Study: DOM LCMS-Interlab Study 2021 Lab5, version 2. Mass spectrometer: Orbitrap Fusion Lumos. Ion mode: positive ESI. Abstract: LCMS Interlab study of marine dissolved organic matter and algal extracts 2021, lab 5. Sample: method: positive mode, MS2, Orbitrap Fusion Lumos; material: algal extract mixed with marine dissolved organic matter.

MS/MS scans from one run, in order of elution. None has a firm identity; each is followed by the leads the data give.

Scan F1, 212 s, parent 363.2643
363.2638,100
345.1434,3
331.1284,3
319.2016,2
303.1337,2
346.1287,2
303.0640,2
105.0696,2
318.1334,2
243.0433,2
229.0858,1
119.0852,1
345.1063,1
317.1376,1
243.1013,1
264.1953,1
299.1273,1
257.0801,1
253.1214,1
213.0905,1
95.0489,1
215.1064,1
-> Tentative composition C21H35N2O3+. A better scan would help confirm this.

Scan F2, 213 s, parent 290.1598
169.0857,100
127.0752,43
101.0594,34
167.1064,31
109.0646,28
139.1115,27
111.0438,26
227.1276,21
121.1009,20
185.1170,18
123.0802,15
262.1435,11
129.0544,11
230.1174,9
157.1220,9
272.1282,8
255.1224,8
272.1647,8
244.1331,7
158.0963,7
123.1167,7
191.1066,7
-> C13H24NO6+; most likely C13H20O6 as [M+NH4]+. No structure assigned. Confidence 0.89.
Candidates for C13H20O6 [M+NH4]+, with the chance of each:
  6,8-dioxotridecanedioic acid, O=C(O)CCCCC(=O)CC(=O)CCCCC(=O)O 5%
  CCC1CC(=O)OC(C)CC(=O)OC(C)CC(=O)O1 3%
  CC(C)(CC(=O)CC(=O)CC(C)(C)C(=O)O)C(=O)O (in silico) 3%
  none of these 89%
Peaks:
  101.0594: C5H9O2+
  109.0646: C7H9O+
  111.0438: C6H7O2+
  121.1009: C9H13+
  123.0802: C8H11O+
  123.1167: C9H15+
  127.0752: C7H11O2+
  129.0544: C6H9O3+
  139.1115: C9H15O+
  157.1220: C9H17O2+
  158.0963: C11H12N+
  167.1064: C10H15O2+
  169.0857: C9H13O3+
  185.1170: C10H17O3+
  191.1066: C12H15O2+ (loss of CH9NO4)
  227.1276: C12H19O4+ (loss of CH5NO2)
  255.1224: C13H19O5+ (loss of H2O + NH3)

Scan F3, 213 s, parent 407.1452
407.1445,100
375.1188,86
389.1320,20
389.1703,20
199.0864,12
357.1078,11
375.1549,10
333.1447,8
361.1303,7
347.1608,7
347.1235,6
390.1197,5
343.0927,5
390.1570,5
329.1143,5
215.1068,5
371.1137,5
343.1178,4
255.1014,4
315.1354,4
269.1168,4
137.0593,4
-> C19H23N2O8+; most likely C19H22N2O8 as [M+H]+. No structure assigned. A better scan would help confirm this. Confidence 0.76.
Peaks:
  137.0593: C8H9O2+
  199.0864: C12H11N2O+
  215.1068: C14H15O2+
  255.1014: C16H15O3+
  269.1168: C17H17O3+
  333.1447: C17H21N2O5+ (loss of C2H2O3)
  343.0927: C17H15N2O6+ (loss of C2H8O2)
  347.1235: C17H19N2O6+ (loss of C2H4O2)
  357.1078: C18H17N2O6+ (loss of CH6O2)
  375.1188: C18H19N2O7+ (loss of CH4O)
  407.1445: C19H23N2O8+ (precursor)

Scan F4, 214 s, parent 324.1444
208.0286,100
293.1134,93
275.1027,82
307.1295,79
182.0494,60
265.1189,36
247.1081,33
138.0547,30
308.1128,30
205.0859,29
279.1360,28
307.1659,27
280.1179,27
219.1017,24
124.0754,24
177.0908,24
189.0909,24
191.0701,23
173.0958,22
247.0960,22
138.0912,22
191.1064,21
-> Tentative composition C16H22NO6+. Confidence 0.84.
Peaks:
  173.0958: C12H13O+
  177.0908: C11H13O2+
  189.0909: C12H13O2+
  191.0701: C11H11O3+
  191.1064: C12H15O2+
  205.0859: C12H13O3+
  219.1017: C13H15O3+
  247.0960: C14H15O4+ (loss of C2H7NO2)
  280.1179: C14H18NO5+ (loss of C2H4O)
  308.1128: C15H18NO6+ (loss of CH4)

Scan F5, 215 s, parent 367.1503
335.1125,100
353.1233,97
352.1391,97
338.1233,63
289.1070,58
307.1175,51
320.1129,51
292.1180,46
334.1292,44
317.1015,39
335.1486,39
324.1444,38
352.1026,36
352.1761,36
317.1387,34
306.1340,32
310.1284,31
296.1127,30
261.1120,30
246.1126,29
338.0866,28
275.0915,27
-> Tentative composition C17H23N2O7+. Confidence 0.56.
Peaks:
  246.1126: C14H16NO3+
  261.1120: C15H17O4+
  275.0915: C15H15O5+ (loss of C2H8N2O2)
  289.1070: C16H17O5+ (loss of CH6N2O2)
  292.1180: C15H18NO5+ (loss of C2H5NO2)
  296.1127: C14H18NO6+ (loss of C3H5NO)
  306.1340: C16H20NO5+ (loss of CH3NO2)
  307.1175: C16H19O6+ (loss of CH4N2O)
  310.1284: C15H20NO6+ (loss of C2H3NO)
  320.1129: C16H18NO6+ (loss of CH5NO)
  324.1444: C16H22NO6+ (loss of HNCO)
  338.1233: C16H20NO7+ (loss of CH3N)

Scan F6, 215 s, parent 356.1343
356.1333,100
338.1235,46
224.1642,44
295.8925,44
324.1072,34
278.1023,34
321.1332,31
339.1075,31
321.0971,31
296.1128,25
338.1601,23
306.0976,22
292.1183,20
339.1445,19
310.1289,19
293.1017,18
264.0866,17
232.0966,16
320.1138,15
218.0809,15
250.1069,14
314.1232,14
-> C16H22NO8+; most likely C16H21NO8 as [M+H]+. No structure assigned. Confidence 0.76.
Peaks:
  218.0809: C12H12NO3+
  224.1642: C13H22NO2+
  232.0966: C13H14NO3+
  250.1069: C13H16NO4+
  264.0866: C13H14NO5+ (loss of C3H8O3)
  278.1023: C14H16NO5+ (loss of C2H6O3)
  292.1183: C15H18NO5+ (loss of CH2O2 + H2O)
  293.1017: C15H17O6+ (loss of CH5NO2)
  296.1128: C14H18NO6+ (loss of C2H4O2)
  306.0976: C15H16NO6+ (loss of CH6O2)
  310.1289: C15H20NO6+ (loss of CH2O2)
  314.1232: C14H20NO7+ (loss of C2H2O)
  321.0971: C16H17O7+ (loss of H2O + NH3)
  324.1072: C15H18NO7+ (loss of CH4O)
  338.1235: C16H20NO7+ (loss of H2O)
  339.1075: C16H19O8+ (loss of NH3)
  356.1333: C16H22NO8+ (precursor)

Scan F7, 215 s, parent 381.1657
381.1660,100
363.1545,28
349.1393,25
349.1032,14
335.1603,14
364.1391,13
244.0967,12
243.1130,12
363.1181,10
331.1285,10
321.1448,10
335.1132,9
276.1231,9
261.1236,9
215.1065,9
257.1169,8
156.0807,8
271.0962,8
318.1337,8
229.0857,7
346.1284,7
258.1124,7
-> C18H25N2O7+; most likely C18H24N2O7 as [M+H]+. No structure assigned. Confidence 0.86.
Peaks:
  156.0807: C11H10N+
  215.1065: C14H15O2+
  229.0857: C14H13O3+
  243.1130: C14H15N2O2+
  244.0967: C14H14NO3+
  257.1169: C16H17O3+
  258.1124: C15H16NO3+
  261.1236: C14H17N2O3+
  271.0962: C16H15O4+
  276.1231: C15H18NO4+
  318.1337: C17H20NO5+ (loss of CH5NO2)
  321.1448: C16H21N2O5+ (loss of C2H4O2)
  331.1285: C17H19N2O5+ (loss of CH6O2)
  335.1603: C17H23N2O5+ (loss of CH2O2)
  346.1284: C18H20NO6+ (loss of H2O + NH3)
  349.1393: C17H21N2O6+ (loss of CH4O)
  363.1545: C18H23N2O6+ (loss of H2O)
  364.1391: C18H22NO7+ (loss of NH3)
  381.1660: C18H25N2O7+ (precursor)

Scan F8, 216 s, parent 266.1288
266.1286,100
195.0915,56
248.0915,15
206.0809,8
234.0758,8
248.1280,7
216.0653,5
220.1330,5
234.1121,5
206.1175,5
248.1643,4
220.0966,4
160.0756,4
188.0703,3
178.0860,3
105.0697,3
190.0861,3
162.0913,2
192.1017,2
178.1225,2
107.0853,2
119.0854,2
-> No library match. Tentative formulas, best first: C16H16N3O+ (score 0.27, explains 33%).

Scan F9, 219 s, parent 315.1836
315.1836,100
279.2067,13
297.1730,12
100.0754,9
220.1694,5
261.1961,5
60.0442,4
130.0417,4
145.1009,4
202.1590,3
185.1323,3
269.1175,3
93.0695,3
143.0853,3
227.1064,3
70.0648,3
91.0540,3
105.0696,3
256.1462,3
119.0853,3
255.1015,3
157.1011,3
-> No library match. Tentative formulas, best first: C16H28ClN2O2+ (score 0.18, explains 100%). Losses from the precursor: H2O to 297.1730, HCl to 279.2067. Low-mass fragments fit 157.1011 C12H13+, 145.1009 C11H13+, 143.0853 C11H11+, 119.0853 C9H11+, 105.0696 C8H9+, 100.0754 C5H10NO+, 93.0695 C7H9+, 91.0540 C7H7+, 70.0648 C4H8N+, 60.0442 C2H6NO+. Commonly read as 91.0540 (benzyl or tropylium), 70.0648 (proline immonium), though other structures fit.

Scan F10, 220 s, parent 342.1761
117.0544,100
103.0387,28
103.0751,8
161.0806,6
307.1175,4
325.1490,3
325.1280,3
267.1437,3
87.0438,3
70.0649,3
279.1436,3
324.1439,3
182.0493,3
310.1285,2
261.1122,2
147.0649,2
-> Tentatively COC(=O)COCCOCCOCCOCCOCC(=O)O (C13H24O9, [M+NH4]+). Class: Carboxylic acids and derivatives. Confidence 0.57.
Candidates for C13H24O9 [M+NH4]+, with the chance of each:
  COC(=O)COCCOCCOCCOCCOCC(=O)O 57%
  none of these 43%
Peaks:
  103.0387: C4H7O3+
  103.0751: C5H11O2+
  117.0544: C5H9O3+
  161.0806: C7H13O4+

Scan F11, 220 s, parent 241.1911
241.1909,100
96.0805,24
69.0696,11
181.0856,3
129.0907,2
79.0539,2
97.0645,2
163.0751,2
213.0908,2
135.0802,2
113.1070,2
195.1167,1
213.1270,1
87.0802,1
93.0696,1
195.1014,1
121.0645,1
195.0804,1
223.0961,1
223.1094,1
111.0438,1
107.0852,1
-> Tentative composition C13H25N2O2+. Confidence 0.75.
Peaks:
  69.0696: C5H9+
  79.0539: C6H7+
  87.0802: C5H11O+
  93.0696: C7H9+
  96.0805: C6H10N+
  97.0645: C6H9O+
  107.0852: C8H11+
  111.0438: C6H7O2+
  113.1070: C6H13N2+
  121.0645: C8H9O+
  129.0907: C7H13O2+
  241.1909: C13H25N2O2+ (precursor)

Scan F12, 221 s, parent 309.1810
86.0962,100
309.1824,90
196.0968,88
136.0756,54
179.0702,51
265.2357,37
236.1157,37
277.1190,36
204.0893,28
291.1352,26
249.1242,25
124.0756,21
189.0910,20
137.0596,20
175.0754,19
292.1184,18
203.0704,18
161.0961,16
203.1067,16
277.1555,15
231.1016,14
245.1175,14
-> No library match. Tentative formulas, best first: C16H25N2O4+ (score 0.43, explains 68%). Losses from the precursor: CH4O to 277.1555. Low-mass fragments fit 137.0596 C8H9O2+, 136.0756 C8H10NO+, 124.0756 C7H10NO+, 86.0962 C5H12N+. Commonly read as 136.0756 (tyrosine immonium), 86.0962 (leucine or isoleucine immonium), though other structures fit.

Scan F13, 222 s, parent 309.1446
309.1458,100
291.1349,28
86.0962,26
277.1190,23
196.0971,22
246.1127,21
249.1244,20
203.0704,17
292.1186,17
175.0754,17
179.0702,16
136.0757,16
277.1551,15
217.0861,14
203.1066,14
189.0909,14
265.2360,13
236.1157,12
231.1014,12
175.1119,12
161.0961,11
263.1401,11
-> C15H21N2O5+; most likely C15H20N2O5 as [M+H]+. No structure assigned. Confidence 0.85.
Peaks:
  86.0962: C5H12N+
  136.0757: C8H10NO+
  161.0961: C11H13O+
  175.0754: C11H11O2+
  175.1119: C12H15O+
  179.0702: C10H11O3+
  189.0909: C12H13O2+
  196.0971: C10H14NO3+
  203.0704: C12H11O3+
  203.1066: C13H15O2+
  217.0861: C13H13O3+ (loss of C2H8N2O2)
  231.1014: C14H15O3+ (loss of CH6N2O2)
  236.1157: C12H16N2O3+•
  246.1127: C14H16NO3+ (loss of CH5NO2)
  309.1458: C15H21N2O5+ (precursor)

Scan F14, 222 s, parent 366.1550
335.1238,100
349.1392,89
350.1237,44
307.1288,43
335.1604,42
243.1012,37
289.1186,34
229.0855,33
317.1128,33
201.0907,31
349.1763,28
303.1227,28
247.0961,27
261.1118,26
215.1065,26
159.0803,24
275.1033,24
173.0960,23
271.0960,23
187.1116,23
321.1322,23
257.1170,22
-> Ion formula C18H24NO7+; adduct and structure open. Confidence 0.99.
Peaks:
  159.0803: C11H11O+
  173.0960: C12H13O+
  187.1116: C13H15O+
  201.0907: C13H13O2+
  215.1065: C14H15O2+
  229.0855: C14H13O3+
  243.1012: C15H15O3+
  247.0961: C14H15O4+
  257.1170: C16H17O3+
  261.1118: C15H17O4+
  271.0960: C16H15O4+ (loss of C2H9NO3)
  303.1227: C17H19O5+ (loss of CH5NO2)
  321.1322: C17H21O6+ (loss of CH3NO)
  350.1237: C17H20NO7+ (loss of CH4)

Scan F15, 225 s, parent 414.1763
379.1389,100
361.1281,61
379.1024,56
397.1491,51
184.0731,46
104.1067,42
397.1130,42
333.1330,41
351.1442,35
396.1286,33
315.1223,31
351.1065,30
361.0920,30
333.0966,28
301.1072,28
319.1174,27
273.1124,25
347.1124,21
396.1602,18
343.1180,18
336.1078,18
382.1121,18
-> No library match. No confident formula. Losses from the precursor: NH3 to 397.1491, H2O + NH3 to 379.1389. Low-mass fragments fit 104.1067 C5H14NO+. Commonly read as 104.1067 (choline), though other structures fit.

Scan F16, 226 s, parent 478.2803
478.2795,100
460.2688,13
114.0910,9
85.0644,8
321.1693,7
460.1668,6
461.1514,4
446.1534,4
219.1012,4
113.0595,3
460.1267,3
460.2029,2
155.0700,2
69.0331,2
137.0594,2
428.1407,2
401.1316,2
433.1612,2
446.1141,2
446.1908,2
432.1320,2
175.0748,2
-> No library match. Tentative formulas, best first: C26H40NO7+ (score 0.88, explains 54%). The first would be C26H39NO7 as [M+H]+. Assuming C26H40NO7+: peaks explained: 460.2688 C26H38NO6+, 321.1693 C18H25O5+, 219.1012 C13H15O3+, 175.0748 C11H11O2+, 155.0700 C8H11O3+, 137.0594 C8H9O2+, 114.0910 C6H12NO+, 113.0595 C6H9O2+, 85.0644 C5H9O+, 69.0331 C4H5O+. Losses from the precursor: H2O to 460.2688.

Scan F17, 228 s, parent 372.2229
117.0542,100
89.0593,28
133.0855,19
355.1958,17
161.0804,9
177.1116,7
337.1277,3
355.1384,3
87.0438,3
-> [M+NH4]+ of C15H30O9, probably COC(=O)COCCOCCOCCOCCOCCOCCO. Class: Carboxylic acids and derivatives. Confidence 0.73.
Candidates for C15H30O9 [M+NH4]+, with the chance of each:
  COC(=O)COCCOCCOCCOCCOCCOCCO 73%
  O=C(O)CCOCCOCCOCCOCCOCCOCCO 5%
  none of these 22%
Peaks:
  89.0593: C4H9O2+
  117.0542: C5H9O3+
  133.0855: C6H13O3+
  161.0804: C7H13O4+
  177.1116: C8H17O4+
  355.1958: C15H31O9+ (loss of NH3)

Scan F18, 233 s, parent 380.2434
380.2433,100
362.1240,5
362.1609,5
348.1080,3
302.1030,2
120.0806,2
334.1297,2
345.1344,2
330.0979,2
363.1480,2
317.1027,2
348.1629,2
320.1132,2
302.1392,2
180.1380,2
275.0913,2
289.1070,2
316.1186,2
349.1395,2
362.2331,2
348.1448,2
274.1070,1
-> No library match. No confident formula. Losses from the precursor: H2O to 362.2331. Low-mass fragments fit 120.0806 C8H10N+. Commonly read as 120.0806 (phenylalanine immonium), though other structures fit.

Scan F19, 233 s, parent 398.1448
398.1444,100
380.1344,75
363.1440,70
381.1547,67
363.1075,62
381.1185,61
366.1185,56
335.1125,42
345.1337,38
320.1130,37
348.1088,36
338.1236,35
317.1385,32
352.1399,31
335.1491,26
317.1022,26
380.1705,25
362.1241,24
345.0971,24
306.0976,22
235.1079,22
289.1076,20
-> Tentative composition C18H24NO9+. Confidence 0.89.
Peaks:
  289.1076: C16H17O5+
  306.0976: C15H16NO6+ (loss of C3H8O3)
  317.1022: C17H17O6+ (loss of CH7NO3)
  320.1130: C16H18NO6+ (loss of C2H6O3)
  335.1125: C17H19O7+ (loss of CH5NO2)
  338.1236: C16H20NO7+ (loss of C2H4O2)
  345.0971: C18H17O7+ (loss of 2 H2O + NH3)
  363.1075: C18H19O8+ (loss of H2O + NH3)
  366.1185: C17H20NO8+ (loss of CH4O)
  380.1344: C18H22NO8+ (loss of H2O)
  381.1185: C18H21O9+ (loss of NH3)
  398.1444: C18H24NO9+ (precursor)

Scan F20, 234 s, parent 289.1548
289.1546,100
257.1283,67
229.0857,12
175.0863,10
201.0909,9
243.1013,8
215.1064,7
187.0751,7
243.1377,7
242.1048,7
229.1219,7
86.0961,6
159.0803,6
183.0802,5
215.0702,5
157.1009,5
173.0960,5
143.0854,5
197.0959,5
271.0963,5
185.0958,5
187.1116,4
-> C16H21N2O3+; most likely C16H20N2O3 as [M+H]+. No structure assigned. Confidence 0.78.
Candidates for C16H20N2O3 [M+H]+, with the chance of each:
  COC(=O)c1ccc(C)cc1C1=NC(C)(C(C)C)C(=O)N1 6%
  Imazamethabenz methyl (meta), COC(=O)c1cc(C)ccc1C1=NC(C)(C(C)C)C(=O)N1 4%
  none of these 90%
Peaks:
  86.0961: C5H12N+
  143.0854: C11H11+
  157.1009: C12H13+
  159.0803: C11H11O+
  173.0960: C12H13O+
  175.0863: C10H11N2O+
  183.0802: C13H11O+
  185.0958: C13H13O+
  187.0751: C12H11O2+
  187.1116: C13H15O+
  197.0959: C14H13O+ (loss of C2H8N2O2)
  201.0909: C13H13O2+ (loss of C3H8N2O)
  215.0702: C13H11O3+ (loss of C3H10N2)
  215.1064: C14H15O2+ (loss of C2H6N2O)
  229.0857: C14H13O3+ (loss of C2H8N2)
  229.1219: C15H17O2+ (loss of CH4N2O)
  242.1048: C14H14N2O2+•
  243.1013: C15H15O3+ (loss of CH6N2)
  257.1283: C15H17N2O2+ (loss of CH4O)
  289.1546: C16H21N2O3+ (precursor)

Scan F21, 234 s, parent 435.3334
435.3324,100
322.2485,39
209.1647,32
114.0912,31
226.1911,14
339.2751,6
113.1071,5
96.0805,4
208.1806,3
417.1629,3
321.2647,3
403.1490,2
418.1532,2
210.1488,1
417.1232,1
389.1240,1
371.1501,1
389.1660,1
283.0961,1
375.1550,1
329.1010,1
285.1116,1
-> Tentative composition C24H43N4O3+. Confidence 0.57.
Peaks:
  96.0805: C6H10N+
  113.1071: C6H13N2+
  114.0912: C6H12NO+
  208.1806: C12H22N3+
  209.1647: C12H21N2O+
  226.1911: C12H24N3O+
  321.2647: C18H33N4O+
  322.2485: C18H32N3O2+
  339.2751: C18H35N4O2+ (loss of C6H8O)
  435.3324: C24H43N4O3+ (precursor)

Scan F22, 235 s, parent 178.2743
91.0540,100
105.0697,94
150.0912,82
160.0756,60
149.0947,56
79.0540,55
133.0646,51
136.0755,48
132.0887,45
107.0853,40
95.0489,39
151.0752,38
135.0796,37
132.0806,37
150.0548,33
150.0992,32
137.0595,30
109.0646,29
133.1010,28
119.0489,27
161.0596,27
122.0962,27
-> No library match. No confident formula.
